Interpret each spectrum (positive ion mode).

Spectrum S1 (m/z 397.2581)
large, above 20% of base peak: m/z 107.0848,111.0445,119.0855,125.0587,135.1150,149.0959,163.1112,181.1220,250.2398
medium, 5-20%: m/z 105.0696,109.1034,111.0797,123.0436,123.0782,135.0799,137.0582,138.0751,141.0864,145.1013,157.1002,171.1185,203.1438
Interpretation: Ion formula probably C22H37O6+. Estimated probability 0.54. Eluted at 12.1 min.

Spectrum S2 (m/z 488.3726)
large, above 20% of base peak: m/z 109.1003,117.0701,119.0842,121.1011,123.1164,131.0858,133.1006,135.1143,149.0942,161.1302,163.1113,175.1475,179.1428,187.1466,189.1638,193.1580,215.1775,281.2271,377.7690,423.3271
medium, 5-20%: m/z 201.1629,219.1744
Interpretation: Ion formula probably C30H50NO4+. Estimated probability 0.61. Eluted at 12.1 min.

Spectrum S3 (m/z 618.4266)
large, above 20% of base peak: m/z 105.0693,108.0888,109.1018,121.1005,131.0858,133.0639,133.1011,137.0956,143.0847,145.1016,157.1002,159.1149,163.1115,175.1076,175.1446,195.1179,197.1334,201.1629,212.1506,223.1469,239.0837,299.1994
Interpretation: Fragments with one fitting formula: 131.0858 C10H11+, 109.1018 C8H13+, 105.0693 C8H9+. Formula: undetermined. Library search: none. Eluted at 12.2 min.

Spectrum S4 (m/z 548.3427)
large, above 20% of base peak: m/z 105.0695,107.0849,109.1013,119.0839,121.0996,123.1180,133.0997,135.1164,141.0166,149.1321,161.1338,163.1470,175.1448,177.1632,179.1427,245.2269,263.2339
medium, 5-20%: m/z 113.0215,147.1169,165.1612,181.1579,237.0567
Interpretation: Tentative formulas, best first: C27H50NO10+, score 0.54. Assuming C27H50NO10+: main product ions: 263.2339 C18H31O+, 149.1321 C11H17+, 135.1164 C10H15+, 109.1013 C8H13+. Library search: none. Eluted at 12.2 min.

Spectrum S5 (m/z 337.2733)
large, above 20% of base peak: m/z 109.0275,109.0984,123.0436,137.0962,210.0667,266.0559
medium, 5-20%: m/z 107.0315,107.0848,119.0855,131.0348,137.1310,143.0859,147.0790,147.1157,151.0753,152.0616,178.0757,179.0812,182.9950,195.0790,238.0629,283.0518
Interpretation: Ion formula probably C21H37O3+. Much of the strong signal is not assigned to this ion. Eluted at 12.2 min.

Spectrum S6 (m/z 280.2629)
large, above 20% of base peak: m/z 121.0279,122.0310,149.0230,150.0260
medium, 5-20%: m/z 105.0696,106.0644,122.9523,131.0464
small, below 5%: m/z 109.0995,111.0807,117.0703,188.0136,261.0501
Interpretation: Ion formula probably C18H34NO+. This ion alone may not settle the call. Much of the strong signal is not assigned to this ion. Eluted at 12.2 min.

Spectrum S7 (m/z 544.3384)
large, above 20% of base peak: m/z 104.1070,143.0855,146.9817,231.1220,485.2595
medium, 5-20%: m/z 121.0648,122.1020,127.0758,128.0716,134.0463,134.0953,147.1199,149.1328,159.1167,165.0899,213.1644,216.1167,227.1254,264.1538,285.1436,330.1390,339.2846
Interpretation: Tentatively the lipid LPC 18:1 (C26H52NO7P, [M+Na]+). Estimated probability 0.59. Eluted at 12.2 min.

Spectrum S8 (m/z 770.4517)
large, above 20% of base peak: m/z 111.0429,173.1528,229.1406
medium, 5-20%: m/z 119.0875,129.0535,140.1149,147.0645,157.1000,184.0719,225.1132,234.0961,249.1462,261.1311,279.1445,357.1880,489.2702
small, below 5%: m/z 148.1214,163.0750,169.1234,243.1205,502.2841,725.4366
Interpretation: Tentatively CCC(C)C(O)C(=O)OC(C(=O)OC(C(=O)OC(C(=O)OC(C(=O)OCC(O)C(O)C(O)C(O)CO)C(C)CC)C(C)CC)C(C)CC)C(C)CC or a related isomer (C36H64O16, [M+NH4]+). Likely class: Peptidomimetics. Estimated probability 0.61. Eluted at 12.2 min.
Possible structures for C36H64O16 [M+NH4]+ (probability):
CCC(C)C(O)C(=O)OC(C(=O)OC(C(=O)OC(C(=O)OC(C(=O)OCC(O)C(O)C(O)C(O)CO)C(C)CC)C(C)CC)C(C)CC)C(C)CC (0.43)
Hormonemate D, CCC(C)C(O)C(=O)OC(C(=O)OC(C(=O)OC(C(=O)OC(C(=O)OC(CO)C(O)C(O)C(O)CO)C(C)CC)C(C)CC)C(C)CC)C(C)CC (0.14)
Hormonemate C, CCC(C)C(O)C(=O)OC(C(=O)OC(C(=O)OC(C(=O)OC(C(=O)OC(C(O)CO)C(O)C(O)CO)C(C)CC)C(C)CC)C(C)CC)C(C)CC (0.10)
something else (0.33)

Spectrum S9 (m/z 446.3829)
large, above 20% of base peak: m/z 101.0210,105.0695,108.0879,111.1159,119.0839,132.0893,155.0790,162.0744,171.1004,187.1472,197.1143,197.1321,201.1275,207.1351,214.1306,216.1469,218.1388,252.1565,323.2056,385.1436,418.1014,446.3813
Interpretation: Fragments with one fitting formula: 111.1159 C8H15+, 105.0695 C8H9+. Formula: undetermined. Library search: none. Eluted at 12.2 min.

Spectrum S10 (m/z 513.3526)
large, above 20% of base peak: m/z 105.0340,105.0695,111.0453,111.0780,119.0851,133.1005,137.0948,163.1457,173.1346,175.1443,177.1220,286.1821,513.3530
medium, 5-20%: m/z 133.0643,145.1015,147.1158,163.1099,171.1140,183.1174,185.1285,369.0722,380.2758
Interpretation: Fragments with one fitting formula: 145.1015 C11H13+, 119.0851 C9H11+, 105.0695 C8H9+. Formula: undetermined. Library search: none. Eluted at 12.3 min.

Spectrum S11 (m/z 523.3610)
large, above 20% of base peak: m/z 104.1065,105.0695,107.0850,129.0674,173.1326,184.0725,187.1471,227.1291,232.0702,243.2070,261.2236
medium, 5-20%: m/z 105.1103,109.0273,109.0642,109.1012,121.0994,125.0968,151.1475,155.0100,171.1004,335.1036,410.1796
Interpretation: Fragments with one fitting formula: 173.1326 C13H17+, 107.0850 C8H11+, 104.1065 C5H14NO+. Often a marker: 104.1065 (choline); isomers are possible. Formula: undetermined. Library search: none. Eluted at 12.3 min.

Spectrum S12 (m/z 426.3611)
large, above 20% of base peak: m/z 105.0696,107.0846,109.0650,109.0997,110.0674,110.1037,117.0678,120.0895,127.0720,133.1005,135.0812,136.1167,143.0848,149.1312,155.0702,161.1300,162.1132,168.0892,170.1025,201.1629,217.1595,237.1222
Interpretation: Fragments with one fitting formula: 105.0696 C8H9+. Tentative formulas, best first: C25H48NO4+, score 0.14. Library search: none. Eluted at 12.3 min.

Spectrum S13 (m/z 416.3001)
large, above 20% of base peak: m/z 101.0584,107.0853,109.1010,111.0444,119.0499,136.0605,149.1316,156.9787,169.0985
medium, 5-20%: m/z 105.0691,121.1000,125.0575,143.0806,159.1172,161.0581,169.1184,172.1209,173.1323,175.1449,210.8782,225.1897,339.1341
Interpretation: Ion formula probably C22H42NO6+. The call may need more than this one scan. Estimated probability 0.59. Eluted at 12.3 min.

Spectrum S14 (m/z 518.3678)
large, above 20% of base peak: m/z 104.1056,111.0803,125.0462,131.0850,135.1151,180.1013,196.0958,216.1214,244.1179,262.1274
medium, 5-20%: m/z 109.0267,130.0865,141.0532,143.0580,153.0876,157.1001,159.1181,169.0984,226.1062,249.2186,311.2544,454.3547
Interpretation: Fragments with one fitting formula: 131.0850 C10H11+, 104.1056 C5H14NO+. Often a marker: 104.1056 (choline); isomers are possible. Formula: undetermined. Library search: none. Eluted at 12.3 min.

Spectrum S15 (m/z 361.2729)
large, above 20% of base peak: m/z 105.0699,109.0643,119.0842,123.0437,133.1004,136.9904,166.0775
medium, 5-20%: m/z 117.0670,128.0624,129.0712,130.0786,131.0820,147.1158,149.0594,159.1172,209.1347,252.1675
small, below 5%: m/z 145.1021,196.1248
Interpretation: Ion formula probably C23H37O3+. Estimated probability 0.68. Eluted at 12.3 min.

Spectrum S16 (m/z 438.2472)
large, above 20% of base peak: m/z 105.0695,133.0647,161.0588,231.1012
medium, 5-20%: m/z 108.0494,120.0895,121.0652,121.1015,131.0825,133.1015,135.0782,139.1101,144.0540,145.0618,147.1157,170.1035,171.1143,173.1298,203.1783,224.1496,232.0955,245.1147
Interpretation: Fragments: 161.0588 C10H9O2+, 133.0647 C9H9O+. Ion formula probably C23H36NO7+. Estimated probability 0.54. Eluted at 12.3 min.

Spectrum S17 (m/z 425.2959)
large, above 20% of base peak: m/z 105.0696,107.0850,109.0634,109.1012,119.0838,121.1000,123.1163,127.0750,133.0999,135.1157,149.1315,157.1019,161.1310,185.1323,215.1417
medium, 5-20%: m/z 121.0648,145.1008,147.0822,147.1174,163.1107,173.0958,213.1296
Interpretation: Fragments with one fitting formula: 109.1012 C8H13+, 107.0850 C8H11+, 105.0696 C8H9+. Formula: undetermined. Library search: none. Eluted at 12.4 min.

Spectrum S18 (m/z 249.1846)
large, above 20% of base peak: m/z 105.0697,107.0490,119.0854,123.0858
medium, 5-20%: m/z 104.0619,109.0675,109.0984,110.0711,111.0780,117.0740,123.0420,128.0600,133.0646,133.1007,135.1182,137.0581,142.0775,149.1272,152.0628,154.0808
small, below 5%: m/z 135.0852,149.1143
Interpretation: Main product ions: 137.0581 C8H9O2+, 119.0854 C9H11+, 107.0490 C7H7O+, 105.0697 C8H9+. Ion formula probably C16H25O2+. Estimated probability 0.68. Eluted at 12.4 min.

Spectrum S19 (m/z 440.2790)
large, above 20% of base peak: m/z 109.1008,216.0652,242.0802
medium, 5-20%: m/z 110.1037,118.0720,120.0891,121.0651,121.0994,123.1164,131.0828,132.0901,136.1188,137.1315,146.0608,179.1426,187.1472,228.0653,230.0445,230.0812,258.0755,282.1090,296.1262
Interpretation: Fragment formulas: 242.0802 C14H12NO3+, 230.0812 C13H12NO3+, 216.0652 C12H10NO3+, 109.1008 C8H13+. Likely formula C27H37NO4 ([M+H]+, ion C27H38NO4+). Estimated probability 0.85. Eluted at 12.4 min.
Possible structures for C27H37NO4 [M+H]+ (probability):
N-demethylsambutoxin, CCC(C)CC(C)C=C(C)C1OC(c2c(O)c(-c3ccc(O)cc3)c[nH]c2=O)CCC1C (0.17)
something else (0.83)

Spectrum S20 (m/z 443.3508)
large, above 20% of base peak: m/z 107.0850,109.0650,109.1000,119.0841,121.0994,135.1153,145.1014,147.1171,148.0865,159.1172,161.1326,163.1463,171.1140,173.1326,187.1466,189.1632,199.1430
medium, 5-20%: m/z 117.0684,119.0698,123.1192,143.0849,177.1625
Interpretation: Peaks explained: 147.1171 C11H15+, 135.1153 C10H15+, 119.0841 C9H11+, 107.0850 C8H11+. Ion formula probably C29H47O3+. Estimated probability 0.81. Eluted at 12.5 min.

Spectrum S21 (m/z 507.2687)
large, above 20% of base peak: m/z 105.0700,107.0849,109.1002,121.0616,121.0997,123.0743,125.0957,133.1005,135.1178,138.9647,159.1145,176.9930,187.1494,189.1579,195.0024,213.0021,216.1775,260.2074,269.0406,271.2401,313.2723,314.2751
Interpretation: Fragments with one fitting formula: 135.1178 C10H15+, 105.0700 C8H9+. Formula: undetermined. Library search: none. Eluted at 12.5 min.

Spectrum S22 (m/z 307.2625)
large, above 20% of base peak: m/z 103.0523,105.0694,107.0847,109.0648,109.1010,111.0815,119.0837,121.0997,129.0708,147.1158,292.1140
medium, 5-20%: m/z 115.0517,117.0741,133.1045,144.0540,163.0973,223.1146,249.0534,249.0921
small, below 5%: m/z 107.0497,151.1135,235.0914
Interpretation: Fragments: 109.0648 C7H9O+, 105.0694 C8H9+. Likely formula C20H34O2 ([M+H]+, ion C20H35O2+). Estimated probability 0.77. Eluted at 12.5 min.
Possible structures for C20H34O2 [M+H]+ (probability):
Plaunotol, CC(C)=CCCC(C)=CCCC(=CCCC(C)=CCO)CO (0.11)
3,7,11,15-tetramethylhexadeca-2,6,10,14-tetraene-1,12-diol, CC(C)=CCC(O)C(C)=CCCC(C)=CCCC(C)=CCO (0.05)
CC(C)=CCCC(=CCCC(C)=CCCC(C)=CCO)CO (0.04)
something else (0.80)

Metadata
Organism or sample type: Oldenlandia diffusa
Mass spectrometer: 6545 Q-TOF LC/MS
Preparation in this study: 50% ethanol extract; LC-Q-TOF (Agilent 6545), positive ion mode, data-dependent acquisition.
Sample metadata: material: herbal medicine (traditional Chinese medicine) extract; extract: 50% ethanol
Study: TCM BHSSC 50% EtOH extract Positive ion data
